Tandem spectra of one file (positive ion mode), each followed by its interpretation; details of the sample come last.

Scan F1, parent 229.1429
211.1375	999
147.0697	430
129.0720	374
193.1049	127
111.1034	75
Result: The ion is C12H21O4+. This scan alone may not settle the call. Much of the strong signal is not assigned to this ion. Elutes at 68 s.

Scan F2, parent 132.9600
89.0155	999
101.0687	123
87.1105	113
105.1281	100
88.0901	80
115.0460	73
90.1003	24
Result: Likely inorganic or metal-containing ion. This scan alone may not settle the call. (p = 0.78). Elutes at 68 s.

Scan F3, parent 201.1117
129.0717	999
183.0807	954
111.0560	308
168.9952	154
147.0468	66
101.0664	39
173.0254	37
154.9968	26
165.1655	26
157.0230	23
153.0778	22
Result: Best ion formula, uncertain: C10H17O4+. This scan alone may not settle the call. Much of the strong signal is not assigned to this ion. Elutes at 68 s.

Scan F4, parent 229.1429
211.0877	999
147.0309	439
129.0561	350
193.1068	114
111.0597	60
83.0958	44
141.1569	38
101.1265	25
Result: Best ion formula, uncertain: C12H21O4+. This scan alone may not settle the call. Much of the strong signal is not assigned to this ion. Elutes at 69 s.

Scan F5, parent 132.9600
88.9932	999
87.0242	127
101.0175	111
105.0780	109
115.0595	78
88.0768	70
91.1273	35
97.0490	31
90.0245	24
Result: Likely inorganic or metal-containing ion. This scan alone may not settle the call. (p = 0.78). Elutes at 69 s.

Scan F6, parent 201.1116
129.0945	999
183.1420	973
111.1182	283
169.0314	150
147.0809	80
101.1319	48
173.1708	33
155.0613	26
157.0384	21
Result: Best ion formula, uncertain: C10H17O4+. This scan alone may not settle the call. Much of the strong signal is not assigned to this ion. Elutes at 69 s.

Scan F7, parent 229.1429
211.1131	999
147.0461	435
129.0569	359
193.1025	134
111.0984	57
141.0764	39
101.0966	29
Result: Best ion formula, uncertain: C12H21O4+. This scan alone may not settle the call. Much of the strong signal is not assigned to this ion. Elutes at 70 s.

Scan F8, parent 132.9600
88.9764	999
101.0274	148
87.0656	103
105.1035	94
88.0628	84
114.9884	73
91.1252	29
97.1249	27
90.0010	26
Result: Likely inorganic or metal-containing ion. This scan alone may not settle the call. (p = 0.78). Elutes at 70 s.

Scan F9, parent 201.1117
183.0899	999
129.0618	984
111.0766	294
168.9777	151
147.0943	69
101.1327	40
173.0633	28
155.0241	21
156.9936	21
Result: Best ion formula, uncertain: C10H17O4+. This scan alone may not settle the call. Much of the strong signal is not assigned to this ion. Elutes at 70 s.

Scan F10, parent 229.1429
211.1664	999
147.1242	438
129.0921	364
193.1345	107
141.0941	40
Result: Best ion formula, uncertain: C12H21O4+. This scan alone may not settle the call. Much of the strong signal is not assigned to this ion. Elutes at 71 s.

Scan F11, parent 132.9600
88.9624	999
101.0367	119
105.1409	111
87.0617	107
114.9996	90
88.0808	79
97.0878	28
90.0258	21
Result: Likely inorganic or metal-containing ion. This scan alone may not settle the call. (p = 0.78). Elutes at 71 s.

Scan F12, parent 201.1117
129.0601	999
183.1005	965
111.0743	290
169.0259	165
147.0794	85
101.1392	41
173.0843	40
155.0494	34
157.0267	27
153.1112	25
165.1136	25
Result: Best ion formula, uncertain: C10H17O4+. This scan alone may not settle the call. Much of the strong signal is not assigned to this ion. Elutes at 71 s.

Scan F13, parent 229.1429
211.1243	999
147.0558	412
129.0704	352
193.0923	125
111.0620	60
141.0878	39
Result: Best ion formula, uncertain: C12H21O4+. This scan alone may not settle the call. Much of the strong signal is not assigned to this ion. Elutes at 72 s.

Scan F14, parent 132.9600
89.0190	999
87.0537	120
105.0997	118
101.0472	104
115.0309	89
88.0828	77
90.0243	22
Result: Likely inorganic or metal-containing ion. This scan alone may not settle the call. (p = 0.78). Elutes at 72 s.

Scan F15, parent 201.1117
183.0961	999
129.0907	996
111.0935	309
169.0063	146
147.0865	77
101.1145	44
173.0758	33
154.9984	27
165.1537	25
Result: Best ion formula, uncertain: C10H17O4+. This scan alone may not settle the call. Much of the strong signal is not assigned to this ion. Elutes at 73 s.

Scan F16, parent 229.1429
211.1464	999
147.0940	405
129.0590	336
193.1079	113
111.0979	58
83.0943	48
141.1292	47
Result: Best ion formula, uncertain: C12H21O4+. This scan alone may not settle the call. Much of the strong signal is not assigned to this ion. Elutes at 73 s.

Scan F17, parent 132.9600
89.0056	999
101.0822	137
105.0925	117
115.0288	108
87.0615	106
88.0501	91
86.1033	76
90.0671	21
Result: Likely inorganic or metal-containing ion. This scan alone may not settle the call. (p = 0.78). Elutes at 74 s.

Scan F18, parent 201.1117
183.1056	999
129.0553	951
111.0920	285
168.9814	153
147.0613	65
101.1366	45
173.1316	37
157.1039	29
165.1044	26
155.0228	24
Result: Best ion formula, uncertain: C10H17O4+. This scan alone may not settle the call. Much of the strong signal is not assigned to this ion. Elutes at 74 s.

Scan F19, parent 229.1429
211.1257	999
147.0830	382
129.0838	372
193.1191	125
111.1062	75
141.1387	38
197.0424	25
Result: Best ion formula, uncertain: C12H21O4+. This scan alone may not settle the call. Much of the strong signal is not assigned to this ion. Elutes at 75 s.

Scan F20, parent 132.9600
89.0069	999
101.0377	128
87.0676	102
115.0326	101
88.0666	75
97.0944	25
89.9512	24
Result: Likely inorganic or metal-containing ion. This scan alone may not settle the call. (p = 0.78). Elutes at 75 s.

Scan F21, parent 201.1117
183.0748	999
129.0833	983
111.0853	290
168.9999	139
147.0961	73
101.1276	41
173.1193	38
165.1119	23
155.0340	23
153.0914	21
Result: Best ion formula, uncertain: C10H17O4+. This scan alone may not settle the call. Much of the strong signal is not assigned to this ion. Elutes at 75 s.

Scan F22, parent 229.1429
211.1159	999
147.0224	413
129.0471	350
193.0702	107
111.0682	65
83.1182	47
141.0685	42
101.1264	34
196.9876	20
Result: Best ion formula, uncertain: C12H21O4+. This scan alone may not settle the call. Much of the strong signal is not assigned to this ion. Elutes at 76 s.

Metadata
Source: Homo sapiens
Mass spectrometer: LTQ Orbitrap Velos (Thermo Scientific)
Sample: material: maternal plasma
Dataset: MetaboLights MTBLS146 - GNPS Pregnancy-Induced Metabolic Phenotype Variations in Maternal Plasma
Keywords: Homo sapiens
